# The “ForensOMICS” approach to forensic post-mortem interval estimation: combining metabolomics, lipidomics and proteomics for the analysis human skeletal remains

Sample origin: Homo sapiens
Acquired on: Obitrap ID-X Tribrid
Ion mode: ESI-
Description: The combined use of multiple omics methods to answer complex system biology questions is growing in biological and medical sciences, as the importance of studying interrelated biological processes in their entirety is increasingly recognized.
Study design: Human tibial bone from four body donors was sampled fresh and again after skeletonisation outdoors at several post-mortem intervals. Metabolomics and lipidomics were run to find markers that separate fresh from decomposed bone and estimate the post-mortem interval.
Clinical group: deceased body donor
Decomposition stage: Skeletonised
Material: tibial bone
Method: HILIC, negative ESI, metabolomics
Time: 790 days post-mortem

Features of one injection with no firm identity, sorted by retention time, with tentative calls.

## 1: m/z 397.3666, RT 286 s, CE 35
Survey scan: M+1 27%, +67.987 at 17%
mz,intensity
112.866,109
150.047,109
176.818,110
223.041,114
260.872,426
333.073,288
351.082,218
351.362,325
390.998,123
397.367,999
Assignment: Ion formula probably C25H49O3-. This scan alone may not settle the call. Some main peaks are unassigned, so the spectrum may be mixed.

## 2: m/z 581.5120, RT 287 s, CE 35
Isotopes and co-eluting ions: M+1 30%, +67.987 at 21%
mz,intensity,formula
82.097,148,
124.091,159,
182.880,158,
200.953,145,
299.258,981,C18H35O3-
554.602,156,
576.672,169,
581.513,999,C36H69O5- precursor
Assignment: Ion C36H69O5-, likely [M-H]- of C36H70O5; structure open. This scan alone may not settle the call. Confidence 0.84.
Ranked candidates for C36H70O5 [M-H]-: 12-(7-hydroxyoctadecanoyloxy)octadecanoic acid, CCCCCCCCCCCC(O)CCCCCC(=O)OC(CCCCCC)CCCCCCCCCCC(=O)O (31%) | 12-(12-hydroxyoctadecanoyloxy)octadecanoic acid, CCCCCCC(O)CCCCCCCCCCC(=O)OC(CCCCCC)CCCCCCCCCCC(=O)O (17%) | 4-(12-hydroxyoctadecanoyloxy)octadecanoic acid, CCCCCCCCCCCCCCC(CCC(=O)O)OC(=O)CCCCCCCCCCC(O)CCCCCC (9%) | 2-(12-hydroxyoctadecanoyloxy)octadecanoic acid, CCCCCCCCCCCCCCCCC(OC(=O)CCCCCCCCCCC(O)CCCCCC)C(=O)O (5%) | 2-(18-hydroxyoctadecanoyloxy)octadecanoic acid, CCCCCCCCCCCCCCCCC(OC(=O)CCCCCCCCCCCCCCCCCO)C(=O)O (4%) | none of these (34%)

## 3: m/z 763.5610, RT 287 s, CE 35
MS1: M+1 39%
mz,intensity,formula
168.042,181,C4H11NO4P-
203.956,94,CH3NO9P-
395.457,90,C28H59-
419.173,95,
425.175,93,
460.151,95,
627.519,398,
703.537,999,C38H76N2O7P- loss of C2H4O2
712.624,93,
717.569,213,
Assignment: Probably SM 34:1;O3, C39H79N2O7P, as [M+HCOO]-. This scan alone may not settle the call. Confidence 0.72.

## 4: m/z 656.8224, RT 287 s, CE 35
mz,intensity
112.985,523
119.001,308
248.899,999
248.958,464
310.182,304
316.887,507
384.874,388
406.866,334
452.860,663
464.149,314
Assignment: Reads as inorganic or metal-containing ion. This scan alone may not settle the call. Confidence 0.78. The spectrum may be mixed.

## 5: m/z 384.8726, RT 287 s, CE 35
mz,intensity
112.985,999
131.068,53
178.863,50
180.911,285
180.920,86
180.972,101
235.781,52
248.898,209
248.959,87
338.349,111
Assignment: Reads as inorganic or metal-containing ion. Confidence 0.80. The spectrum may be mixed.

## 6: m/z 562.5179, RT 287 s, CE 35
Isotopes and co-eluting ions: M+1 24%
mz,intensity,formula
138.027,48,
298.274,153,C18H36NO2-
421.269,45,
487.244,45,
516.217,51,
518.526,62,C35H68NO- loss of CO2
562.518,999,C36H68NO3- precursor
Assignment: Ion formula probably C36H68NO3-. This scan alone may not settle the call. Confidence 0.76.

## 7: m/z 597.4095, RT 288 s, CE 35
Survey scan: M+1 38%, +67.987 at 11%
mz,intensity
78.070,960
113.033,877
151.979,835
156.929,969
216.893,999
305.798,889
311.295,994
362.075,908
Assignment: Ion formula probably C35H58NaO6-. This ion alone may not settle the call. Some main peaks are unassigned, so the spectrum may be mixed.

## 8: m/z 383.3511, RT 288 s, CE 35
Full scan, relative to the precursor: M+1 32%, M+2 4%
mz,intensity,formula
84.009,58,
106.083,31,
125.003,38,
178.897,43,
246.883,49,
274.952,35,
337.346,413,C23H45O- loss of CH2O2
341.155,33,
383.351,999,C24H47O3- precursor
Assignment: Composition C24H47O3-; not identified further. This scan alone may not settle the call. Confidence 0.97.

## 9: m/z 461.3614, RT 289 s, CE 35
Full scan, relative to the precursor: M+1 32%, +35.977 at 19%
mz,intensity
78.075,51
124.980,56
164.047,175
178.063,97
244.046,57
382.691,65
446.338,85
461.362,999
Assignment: [M-H]- of C29H50O4; a weak lead is CC(=O)C12OC(C)(CCCC(C)CCCC(C)CCCC(C)C)CCC1(O)C(=O)C(C)=C2C or something close to it. Confidence 0.60.
Ranked candidates for C29H50O4 [M-H]-: CC(=O)C12OC(C)(CCCC(C)CCCC(C)CCCC(C)C)CCC1(O)C(=O)C(C)=C2C (60%) | none of these (40%)

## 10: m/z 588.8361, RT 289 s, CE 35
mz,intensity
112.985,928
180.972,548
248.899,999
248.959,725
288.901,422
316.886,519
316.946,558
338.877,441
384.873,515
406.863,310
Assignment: Reads as inorganic or metal-containing ion. Confidence 0.80. The spectrum may be mixed.

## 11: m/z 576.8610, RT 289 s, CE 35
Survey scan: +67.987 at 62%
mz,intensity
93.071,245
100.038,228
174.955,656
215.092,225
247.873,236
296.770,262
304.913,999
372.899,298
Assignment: Reads as inorganic or metal-containing ion. Confidence 0.80.

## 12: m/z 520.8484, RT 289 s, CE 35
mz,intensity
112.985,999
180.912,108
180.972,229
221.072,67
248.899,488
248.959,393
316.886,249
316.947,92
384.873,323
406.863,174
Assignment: Reads as inorganic or metal-containing ion. Confidence 0.80. The spectrum may be mixed.

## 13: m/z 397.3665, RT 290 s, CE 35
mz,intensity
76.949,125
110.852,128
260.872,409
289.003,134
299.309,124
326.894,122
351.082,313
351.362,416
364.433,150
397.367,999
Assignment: Ion formula probably C25H49O3-. This scan alone may not settle the call. Some main peaks are unassigned, so the spectrum may be mixed.

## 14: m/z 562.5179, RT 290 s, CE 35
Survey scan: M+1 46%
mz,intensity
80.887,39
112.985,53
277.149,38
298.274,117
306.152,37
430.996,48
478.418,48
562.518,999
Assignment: Ion formula probably C36H68NO3-. This scan alone may not settle the call.

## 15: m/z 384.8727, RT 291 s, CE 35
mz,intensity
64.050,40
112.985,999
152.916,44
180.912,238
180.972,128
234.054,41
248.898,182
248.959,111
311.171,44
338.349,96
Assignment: Reads as inorganic or metal-containing ion. Confidence 0.80. The spectrum may be mixed.
